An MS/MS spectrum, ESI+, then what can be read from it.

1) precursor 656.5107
strong (>30%): 89.0604 133.0862 236.1494 [C10H22NO5+] 400.2693 [C21H38NO6+] 418.2807 [C21H40NO7+] 474.3790 [C26H52NO6+] 656.5112 [precursor]
medium (5-30%): 80.9486 82.9456 90.9772 105.0704 [C8H9+] 121.0651 [C8H9O+] 144.1019 [C7H14NO2+] 197.0604 [C13H9O2+] 295.2009 419.2833 456.3687 [C26H50NO5+] 475.3845
Call: Tentative composition C37H70NO8+. Retention time: 5.7 min.

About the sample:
Source: Mus musculus
Instrument: Q Exactive Plus
Run details: treatment: acetamiprid; material: cells; strain: Neuro-2a
Data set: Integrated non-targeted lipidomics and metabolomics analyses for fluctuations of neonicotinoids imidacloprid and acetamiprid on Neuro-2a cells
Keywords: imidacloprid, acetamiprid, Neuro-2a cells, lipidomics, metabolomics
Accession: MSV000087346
